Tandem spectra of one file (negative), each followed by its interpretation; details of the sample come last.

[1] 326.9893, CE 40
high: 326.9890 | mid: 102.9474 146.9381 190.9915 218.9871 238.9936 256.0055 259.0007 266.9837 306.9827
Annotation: Mass differences fit HF to 306.9827. The spectrum may be mixed. Observed at 5.8 min.

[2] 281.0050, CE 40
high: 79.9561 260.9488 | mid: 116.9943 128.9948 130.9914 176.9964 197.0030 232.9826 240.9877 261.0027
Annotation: Tentative composition C8H4F7O3-. Another ion of the same compound would help confirm this. The spectrum may be mixed. Observed at 5.8 min.

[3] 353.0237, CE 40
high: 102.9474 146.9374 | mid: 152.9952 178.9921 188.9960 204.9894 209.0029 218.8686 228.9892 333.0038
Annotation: Likely metal adduct ion. The spectrum may be mixed. Observed at 5.8 min.

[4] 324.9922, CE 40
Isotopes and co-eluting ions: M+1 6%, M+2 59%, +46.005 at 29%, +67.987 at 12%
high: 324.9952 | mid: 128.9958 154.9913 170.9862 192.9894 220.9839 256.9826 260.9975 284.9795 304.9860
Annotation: Likely metal adduct ion. This scan alone may not settle the call. Observed at 5.8 min.

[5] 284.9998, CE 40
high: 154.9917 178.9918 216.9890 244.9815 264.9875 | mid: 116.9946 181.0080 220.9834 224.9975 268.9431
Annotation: Mass differences fit CH2O2 + H2O to 220.9834. The spectrum may be mixed. Observed at 5.8 min.

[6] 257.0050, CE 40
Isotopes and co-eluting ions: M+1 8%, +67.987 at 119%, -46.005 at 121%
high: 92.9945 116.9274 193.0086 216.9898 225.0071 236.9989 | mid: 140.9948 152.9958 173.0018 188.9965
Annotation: Unassigned. Observed at 5.8 min.

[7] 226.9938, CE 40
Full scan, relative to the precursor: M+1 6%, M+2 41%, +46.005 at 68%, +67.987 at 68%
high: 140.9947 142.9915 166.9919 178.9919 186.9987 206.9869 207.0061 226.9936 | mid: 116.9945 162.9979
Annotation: Tentative composition C5H2F7O2-. Observed at 5.9 min.
Peaks: 116.9945 C5F3- loss of H2F4O2; 142.9915 C4F5- loss of CH2F2O2; 162.9979 C4HF6- loss of CHFO2; 166.9919 C3HF6O- loss of C2HFO; 178.9919 C4HF6O- loss of CHFO; 206.9869 C5HF6O2- loss of HF; 226.9936 C5H2F7O2- (precursor)

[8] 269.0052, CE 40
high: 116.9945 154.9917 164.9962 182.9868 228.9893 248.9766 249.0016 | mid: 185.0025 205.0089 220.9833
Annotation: Tentative composition C7H4F7O3-. This scan alone may not settle the call. The spectrum may be mixed. Observed at 5.9 min.
Peaks: 116.9945 C5F3- loss of C2H4F4O3; 154.9917 C5F5- loss of C2H4F2O3; 205.0089 C6H3F6O- loss of CHFO2; 220.9833 C6F7O- loss of CH4O2

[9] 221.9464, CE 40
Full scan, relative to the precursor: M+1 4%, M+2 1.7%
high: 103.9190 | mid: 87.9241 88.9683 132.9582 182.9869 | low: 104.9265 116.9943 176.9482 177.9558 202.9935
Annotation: Likely inorganic or metal-containing ion. Observed at 5.9 min.

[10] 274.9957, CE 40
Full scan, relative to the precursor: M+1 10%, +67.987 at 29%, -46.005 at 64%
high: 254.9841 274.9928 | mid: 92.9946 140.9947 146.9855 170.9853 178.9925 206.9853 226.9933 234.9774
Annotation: Tentative composition C9H2F7O2-. Observed at 5.9 min.

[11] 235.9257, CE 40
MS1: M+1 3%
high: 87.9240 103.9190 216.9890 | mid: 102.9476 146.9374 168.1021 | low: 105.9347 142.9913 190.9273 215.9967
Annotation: Likely inorganic or metal-containing ion. This scan alone may not settle the call. Observed at 5.9 min.

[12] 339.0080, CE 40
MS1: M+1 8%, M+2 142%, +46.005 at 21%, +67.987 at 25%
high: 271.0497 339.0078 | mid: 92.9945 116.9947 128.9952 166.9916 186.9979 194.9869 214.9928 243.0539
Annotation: No annotation. Observed at 5.9 min.

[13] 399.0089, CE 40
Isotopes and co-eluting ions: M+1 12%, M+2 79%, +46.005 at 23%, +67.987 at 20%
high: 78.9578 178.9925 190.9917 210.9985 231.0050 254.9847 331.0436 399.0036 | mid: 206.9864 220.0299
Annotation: Tentative formulas, best first: C11H16N2O8PS2- 0.52. Observed at 5.9 min.

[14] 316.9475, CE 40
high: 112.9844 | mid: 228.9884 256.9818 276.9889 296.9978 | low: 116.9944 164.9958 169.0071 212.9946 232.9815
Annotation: Probably not a sample metabolite as such: salt cluster ion, C5HO6F6Na2-. This scan alone may not settle the call. The spectrum may be mixed. Observed at 5.9 min.

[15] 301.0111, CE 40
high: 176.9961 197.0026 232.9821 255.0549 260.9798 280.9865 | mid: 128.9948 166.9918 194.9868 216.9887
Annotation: No confident match or formula. The spectrum may be mixed. Observed at 5.9 min.

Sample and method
Source: Edwardsiella tarda
MS platform: Agilent 6470A
Sample metadata: treatment: exogenous L-arginine; medium: M9 minimal medium; strain: ATCC 15947; material: Bacterial cells; time: 5 h; sample source: Wild-type
Data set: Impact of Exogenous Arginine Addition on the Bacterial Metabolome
